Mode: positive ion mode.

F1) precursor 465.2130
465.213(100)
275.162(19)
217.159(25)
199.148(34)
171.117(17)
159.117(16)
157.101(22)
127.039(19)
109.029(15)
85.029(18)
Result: Candidate ion formulas, none certain: C25H29N4O5+ (90% of fragment height); C24H33O9+ (94% of fragment height). If right, neutral C25H28N4O5, [M+H]+. Assuming C25H29N4O5+: assigned ions: 217.159 C15H21O+, 199.148 C15H19+, 171.117 C13H15+, 159.117 C12H15+, 157.101 C12H13+, 127.039 C6H7O3+, 109.029 C6H5O2+, 85.029 C4H5O2+. tR 220 s.

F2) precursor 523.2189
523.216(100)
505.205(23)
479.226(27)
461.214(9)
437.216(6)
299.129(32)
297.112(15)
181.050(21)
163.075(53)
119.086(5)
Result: Low-mass fragments fit 119.086 C9H11+. tR 220 s.

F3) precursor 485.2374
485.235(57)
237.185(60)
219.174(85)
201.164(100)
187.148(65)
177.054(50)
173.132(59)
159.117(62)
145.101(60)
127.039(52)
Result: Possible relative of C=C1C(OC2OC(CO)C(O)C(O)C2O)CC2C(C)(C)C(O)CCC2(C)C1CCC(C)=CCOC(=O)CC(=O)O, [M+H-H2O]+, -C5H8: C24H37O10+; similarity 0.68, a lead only. Candidate ion formulas, none certain: C24H37O10+ (89% of fragment height). If right, neutral C24H36O10, [M+H]+. Assuming C24H37O10+: fragment formulas: 237.185 C15H25O2+, 219.174 C15H23O+, 201.164 C15H21+, 187.148 C14H19+, 177.054 C10H9O3+, 173.132 C13H17+, 159.117 C12H15+, 145.101 C11H13+, 127.039 C6H7O3+. tR 220 s.

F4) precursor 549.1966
369.133(36) <C21H21O6+ (loss of C6H12O6)>
357.133(28) <C20H21O6+ (loss of C7H12O6)>
351.122(59) <C21H19O5+ (loss of C6H14O7)>
339.122(36) <C20H19O5+>
337.107(59) <C20H17O5+>
319.096(40)
305.081(40)
217.086(31) <C13H13O3+>
191.070(43) <C11H11O3+>
167.070(100) <C9H11O3+>
Result: [M+H]+ of C27H32O12; a weak lead is COc1cc(C2Oc3c(OC)cc(C=CC=O)cc3C2COC2OC(CO)C(O)C(O)C2O)cc(OC)c1O or something close to it. Likely class: 2-arylbenzofuran flavonoids. tR 221 s.
Candidates for C27H32O12 [M+H]+, with the chance of each: COc1cc(C2Oc3c(OC)cc(C=CC=O)cc3C2COC2OC(CO)C(O)C(O)C2O)cc(OC)c1O (0.29); none of these (0.71)

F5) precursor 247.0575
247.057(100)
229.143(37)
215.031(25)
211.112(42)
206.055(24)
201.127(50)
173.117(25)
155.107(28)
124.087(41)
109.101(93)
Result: Ion formula probably C11H12NaO5+. A better scan would help confirm this. Much of the strong signal is not assigned to this ion. tR 221 s.

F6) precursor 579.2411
579.241(100) <C27H40NaO12+ (precursor)>
220.179(7)
219.175(8) <C15H23O+>
202.167(9)
201.163(8) <C15H21+>
195.065(9) <C10H11O4+>
191.070(21) <C11H11O3+>
181.050(19) <C9H9O4+>
129.055(6) <C6H9O3+>
85.029(12) <C4H5O2+>
Result: Ion formula probably C27H40NaO12+. tR 222 s.

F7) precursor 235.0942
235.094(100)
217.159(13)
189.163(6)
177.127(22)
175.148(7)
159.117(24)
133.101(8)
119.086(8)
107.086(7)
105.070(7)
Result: Likely formula C11H16O4 ([M+Na]+, ion C11H16NaO4+). tR 223 s.

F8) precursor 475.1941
475.194(100) <C23H32NaO9+ (precursor)>
415.172(27) <C21H28NaO7+ (loss of C2H4O2)>
313.141(15)
312.133(4) <C17H21NaO4+•>
253.120(3) <C15H18NaO2+>
252.111(2)
231.138(3) <C15H19O2+>
213.127(11) <C15H17O+>
198.104(2)
163.039(2) <C9H7O3+>
Result: Likely formula C23H32O9 ([M+Na]+, ion C23H32NaO9+). tR 223 s.

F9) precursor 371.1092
353.138(8)
300.098(11)
217.086(18) <C13H13O3+ (loss of C5H7NaO4)>
203.068(36) <C10H12NaO3+ (loss of C8H8O4)>
202.060(100) <C10H11NaO3+•>
177.054(10) <C10H9O3+ (loss of C8H11NaO4)>
167.071(8) <C9H11O3+>
137.060(19) <C8H9O2+>
111.044(11) <C6H7O2+>
83.050(10) <C5H7O+>
Result: Ion formula probably C18H20NaO7+. tR 224 s.

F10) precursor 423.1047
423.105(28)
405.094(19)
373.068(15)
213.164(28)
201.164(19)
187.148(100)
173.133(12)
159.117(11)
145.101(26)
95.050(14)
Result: Composition C21H20NaO8+; not identified further. A better scan would help confirm this. tR 224 s.

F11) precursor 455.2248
455.224(100) <C21H36NaO9+ (precursor)>
409.309(29)
391.298(24)
203.143(57) <C14H19O+>
201.164(94) <C15H21+>
189.127(46) <C13H17O+>
187.148(45) <C14H19+>
161.096(33) <C11H13O+>
145.101(33) <C11H13+>
119.086(26) <C9H11+>
Result: Likely formula C21H36O9 ([M+Na]+, ion C21H36NaO9+). A better scan would help confirm this. tR 225 s.

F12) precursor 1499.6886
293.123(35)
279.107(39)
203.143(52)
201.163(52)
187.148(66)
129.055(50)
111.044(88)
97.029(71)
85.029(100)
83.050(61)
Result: Low-mass fragments fit 129.055 C6H9O3+, 111.044 C6H7O2+, 97.029 C5H5O2+, 85.029 C4H5O2+, 83.050 C5H7O+. tR 226 s.

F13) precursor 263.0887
263.089(7) <C12H16NaO5+ (precursor)>
245.078(3)
231.063(100) <C11H12NaO4+ (loss of CH4O)>
213.052(11)
203.068(9) <C10H12NaO3+ (loss of C2H4O2)>
199.036(57)
Result: Ion formula probably C12H16NaO5+. Possibly formed in the source. tR 226 s.

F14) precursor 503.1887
263.089(15) <C12H16NaO5+>
231.063(100) <C11H12NaO4+>
213.052(4) <C11H10NaO3+>
203.143(2)
203.068(3)
199.036(25) <C10H8NaO3+>
187.148(3)
Result: Ion formula probably C24H32NaO10+. tR 227 s.

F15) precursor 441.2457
441.246(100) <C21H38NaO8+ (precursor)>
205.158(11) <C14H21O+>
203.143(12) <C14H19O+>
201.163(13) <C15H21+>
189.164(11) <C14H21+>
187.148(31) <C14H19+>
163.148(11) <C12H19+>
145.101(14) <C11H13+>
119.086(12) <C9H11+>
95.086(12) <C7H11+>
Result: Likely formula C21H38O8 ([M+Na]+, ion C21H38NaO8+). A better scan would help confirm this. tR 230 s.

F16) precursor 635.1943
351.122(43)
339.122(27) <C20H19O5+>
337.106(34)
319.096(29) <C20H15O4+>
217.086(56) <C13H13O3+>
193.086(52) <C11H13O3+>
191.070(59) <C11H11O3+>
187.149(27) <C14H19+>
167.070(100) <C9H11O3+>
85.029(27) <C4H5O2+>
Result: Ion formula probably C30H35O15+. tR 230 s.
Candidates for C30H34O15 [M+H]+, with the chance of each: COc1cc(C2Oc3c(OC)cc(C=CC=O)cc3C2COC2OC(COC(=O)CC(=O)O)C(O)C(O)C2O)cc(OC)c1O (in silico) (0.13); none of these (0.87)

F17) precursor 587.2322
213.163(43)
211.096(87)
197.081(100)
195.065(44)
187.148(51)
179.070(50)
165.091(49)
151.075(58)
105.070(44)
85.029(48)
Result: Low-mass fragments fit 105.070 C8H9+, 85.029 C4H5O2+. tR 230 s.

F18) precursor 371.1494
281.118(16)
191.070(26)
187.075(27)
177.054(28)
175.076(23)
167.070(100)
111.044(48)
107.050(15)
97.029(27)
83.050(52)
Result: Candidate ion formulas, none certain: C21H23O6+ (89% of fragment height). Assuming C21H23O6+: peaks explained: 281.118 C18H17O3+, 191.070 C11H11O3+, 187.075 C12H11O2+, 177.054 C10H9O3+, 175.076 C11H11O2+, 167.070 C9H11O3+, 111.044 C6H7O2+, 107.050 C7H7O+, 97.029 C5H5O2+, 83.050 C5H7O+. tR 230 s.

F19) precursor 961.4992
203.143(81) <C14H19O+>
201.164(57) <C15H21+>
187.148(100) <C14H19+>
173.133(38) <C13H17+>
145.101(38) <C11H13+>
129.055(35) <C6H9O3+>
115.039(45) <C5H7O3+>
111.044(29) <C6H7O2+>
97.029(67) <C5H5O2+>
85.029(73) <C4H5O2+>
Result: [M+H]+ of C47H76O20; a weak lead is CC1OC(OC2C(OC(=O)C34CCC(C)(C)CC3C3=CCC5C6(C)CC(O)C(OC7OC(CO)C(O)C(O)C7O)C(C)(CO)C6C(O)CC5(C)C3(C)CC4O)OCC(O)C2O)C(O)C(O)C1O or something close to it. Likely class: Prenol lipids. tR 231 s.

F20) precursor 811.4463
467.315(22) <C30H43O4+>
203.143(65) <C14H19O+>
201.164(46) <C15H21+>
187.148(87) <C14H19+>
159.117(29) <C12H15+>
145.101(30) <C11H13+>
129.055(38) <C6H9O3+>
119.086(23) <C9H11+>
95.086(26) <C7H11+>
85.029(100) <C4H5O2+>
Result: Likely formula C42H66O15 ([M+H]+, ion C42H67O15+). tR 232 s.

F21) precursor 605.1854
339.123(19) <C20H19O5+>
323.128(20) <C20H19O4+>
321.112(46) <C20H17O4+>
307.096(28) <C19H15O4+>
291.101(22) <C19H15O3+>
289.085(20)
217.085(28) <C13H13O3+>
191.070(35) <C11H11O3+>
163.075(23) <C10H11O2+>
137.060(100) <C8H9O2+>
Result: Likely formula C29H32O14 ([M+H]+, ion C29H33O14+). tR 232 s.

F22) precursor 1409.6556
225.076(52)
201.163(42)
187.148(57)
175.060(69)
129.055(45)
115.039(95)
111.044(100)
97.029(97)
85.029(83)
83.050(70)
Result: Low-mass fragments fit 129.055 C6H9O3+, 115.039 C5H7O3+, 111.044 C6H7O2+, 97.029 C5H5O2+, 85.029 C4H5O2+, 83.050 C5H7O+. tR 233 s.

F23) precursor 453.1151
247.057(78) <C11H12NaO5+>
229.047(87) <C11H10NaO4+>
205.158(100)
197.021(22) <C10H6NaO3+>
187.148(32) <C14H19+>
175.148(20)
145.101(19) <C11H13+>
133.101(18) <C10H13+>
119.086(22) <C9H11+>
107.086(17) <C8H11+>
Result: Likely formula C22H22O9 ([M+Na]+, ion C22H22NaO9+). tR 236 s.

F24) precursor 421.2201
421.220(100) <C21H34NaO7+ (precursor)>
203.143(7) <C14H19O+>
201.164(12) <C15H21+>
199.148(5) <C15H19+>
187.148(13) <C14H19+>
173.133(4) <C13H17+>
159.117(4) <C12H15+>
145.101(8) <C11H13+>
133.102(4) <C10H13+>
119.085(6) <C9H11+>
Result: Ion formula probably C21H34NaO7+. This ion alone may not settle the call. tR 236 s.

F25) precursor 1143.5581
189.075(41) <C8H13O5+>
175.060(36) <C7H11O5+>
171.065(100) <C8H11O4+>
139.039(14) <C7H7O3+>
129.055(17) <C6H9O3+>
115.039(66) <C5H7O3+>
111.044(55) <C6H7O2+>
97.029(61) <C5H5O2+>
85.029(73) <C4H5O2+>
83.050(39) <C5H7O+>
Result: Ion formula probably C56H87O24+. tR 238 s.

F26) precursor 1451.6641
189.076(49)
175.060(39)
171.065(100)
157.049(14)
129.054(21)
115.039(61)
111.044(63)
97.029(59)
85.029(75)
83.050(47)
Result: Low-mass fragments fit 129.054 C6H9O3+, 115.039 C5H7O3+, 111.044 C6H7O2+, 97.029 C5H5O2+, 85.029 C4H5O2+, 83.050 C5H7O+. tR 238 s.

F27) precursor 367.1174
367.117(9) <C21H19O6+ (precursor)>
335.091(100) <C20H15O5+ (loss of CH4O)>
317.081(15) <C20H13O4+ (loss of CH6O2)>
307.096(18)
292.073(6)
289.086(20) <C19H13O3+ (loss of C2H6O3)>
278.094(6)
264.078(7)
261.091(14) <C18H13O2+ (loss of C3H6O4)>
219.081(5) <C16H11O+ (loss of C5H8O5)>
Result: Likely formula C21H18O6 ([M+H]+, ion C21H19O6+). tR 240 s.

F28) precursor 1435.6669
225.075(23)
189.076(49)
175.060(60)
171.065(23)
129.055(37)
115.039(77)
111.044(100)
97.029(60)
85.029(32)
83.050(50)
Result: Low-mass fragments fit 129.055 C6H9O3+, 115.039 C5H7O3+, 111.044 C6H7O2+, 97.029 C5H5O2+, 85.029 C4H5O2+, 83.050 C5H7O+. tR 241 s.

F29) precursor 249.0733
249.073(16) <C11H14NaO5+ (precursor)>
231.137(12)
231.063(100) <C11H12NaO4+ (loss of H2O)>
213.127(11)
203.068(11) <C10H12NaO3+ (loss of CH2O2)>
201.128(10)
199.036(54)
189.127(13)
127.039(11) <C6H7O3+ (loss of C5H7NaO2)>
85.029(12) <C4H5O2+ (loss of C7H9NaO3)>
Result: Tentatively Genipin, COC(=O)C1=COC(O)C2C(CO)=CCC12 (C11H14O5, [M+Na]+). tR 243 s.
Candidates for C11H14O5 [M+Na]+, with the chance of each: Genipin, COC(=O)C1=COC(O)C2C(CO)=CCC12 (0.57); COC(=O)C1=C2CCC(C)=C2C(O)OC1O (0.05); none of these (0.38)

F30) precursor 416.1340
323.091(4)
219.174(3)
207.065(100) <C11H11O4+>
193.049(75) <C10H9O4+>
192.074(4)
191.070(4) <C11H11O3+>
179.070(2)
175.039(44) <C10H7O3+>
165.055(5) <C9H9O3+>
147.044(16) <C9H7O2+>
Result: Likely formula C21H18O8 ([M+NH4]+, ion C21H22NO8+). tR 246 s.

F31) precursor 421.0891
377.099(36) <C20H18NaO6+ (loss of CO2)>
247.058(3)
229.047(100) <C11H10NaO4+ (loss of C10H8O4)>
215.031(36) <C10H8NaO4+>
203.052(39)
201.037(3)
187.148(3)
Result: Likely formula C21H18O8 ([M+Na]+, ion C21H18NaO8+). This ion alone may not settle the call. tR 246 s.

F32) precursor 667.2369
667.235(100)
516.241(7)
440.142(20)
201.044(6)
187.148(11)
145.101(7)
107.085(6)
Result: Composition C33H40NaO13+; not identified further. This ion alone may not settle the call. tR 247 s.

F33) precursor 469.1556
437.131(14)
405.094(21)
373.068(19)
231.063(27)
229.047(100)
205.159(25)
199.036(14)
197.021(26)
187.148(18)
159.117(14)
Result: Precursor loses CH4O to 437.131. Low-mass fragments fit 159.117 C12H15+. tR 248 s.

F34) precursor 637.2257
637.226(100) <C32H38NaO12+ (precursor)>
440.143(21)
429.139(5)
425.123(5) <C23H21O8+>
262.082(6) <C12H15NaO5+•>
231.063(4) <C11H12NaO4+>
230.056(11) <C11H11NaO4+•>
198.029(8) <C10H7NaO3+•>
191.071(12) <C11H11O3+>
177.056(4) <C10H9O3+>
Result: Ion formula probably C32H38NaO12+. tR 249 s.
Candidates for C32H38O12 [M+Na]+, with the chance of each: buddlenol C, COc1cc(C(O)C(CO)Oc2c(OC)cc(C3OCC4C(c5cc(OC)c(O)c(OC)c5)OCC34)cc2OC)ccc1O (0.21); COc1ccc(C(O)C(CO)Oc2c(OC)cc(C3OCC4C(c5cc(OC)c(O)c(OC)c5)OCC34)cc2OC)cc1O (0.11); COc1cc(C2OCC3C(c4cc(OC)c(OC(CO)C(O)c5cccc(O)c5OC)c(OC)c4)OCC23)cc(OC)c1O (0.11); none of these (0.57)

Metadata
Organism or sample type: Stachytarpheta cayennensis
Acquired on: Q Exactive
Extract: methanol-water (4:1)
Method: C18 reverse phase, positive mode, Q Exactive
Material: plant
Latitude and longitude as deposited: 21.63 N, 158.04 W
Study: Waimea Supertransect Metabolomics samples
